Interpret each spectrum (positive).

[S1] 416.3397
(60.081,15) (C3H10N+)
(81.070,4)
(85.029,100) (C4H5O2+)
(86.032,4)
(95.086,4) (C7H11+)
(109.101,2)
(144.101,2)
(237.222,3)
(259.191,4)
(339.255,4)
(416.340,49) (C23H46NO5+ precursor)
Annotation: Tentative composition C23H46NO5+. This scan alone may not settle the call. (p = 0.71). Eluted at 4.4 min.

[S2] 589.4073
(52.058,4)
(55.064,5)
(57.034,5) (C3H5O+)
(73.029,9) (C3H5O2+)
(81.070,12) (C6H9+)
(86.097,6)
(95.086,22) (C7H11+)
(105.070,8) (C8H9+)
(107.086,10) (C8H11+)
(109.102,12) (C8H13+)
(119.085,7) (C9H11+)
(121.102,20) (C9H13+)
(133.101,10) (C10H13+)
(135.117,9) (C10H15+)
(149.133,10) (C11H17+)
(161.133,23) (C12H17+)
(163.149,7) (C12H19+)
(180.102,100)
(189.164,12) (C14H21+)
(201.165,8) (C15H21+)
(203.179,7) (C15H23+)
(205.159,6) (C14H21O+)
(207.174,8) (C14H23O+)
(219.176,10) (C15H23O+)
(301.154,53)
(351.270,6) (C25H35O+)
(421.348,26) (C30H45O+)
(439.359,12) (C30H47O2+)
Annotation: Tentative composition C35H57O7+. This scan alone may not settle the call. (p = 0.80). Eluted at 4.4 min.

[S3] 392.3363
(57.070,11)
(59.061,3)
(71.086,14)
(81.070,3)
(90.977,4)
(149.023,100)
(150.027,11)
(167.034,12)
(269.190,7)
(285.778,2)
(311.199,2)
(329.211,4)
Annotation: Small ions: 71.086 C5H11+, 57.070 C4H9+. Eluted at 4.4 min.

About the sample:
Sample origin: Mus musculus
Mass spectrometer: Q Exactive
Preparation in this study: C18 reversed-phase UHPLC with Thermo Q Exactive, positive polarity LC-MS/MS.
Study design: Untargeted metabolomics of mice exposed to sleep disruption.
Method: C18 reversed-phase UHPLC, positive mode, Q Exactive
Treatment: sleep disruption (group not specified)
Strain: C57BL/6N
Title: ONR MouseStudy
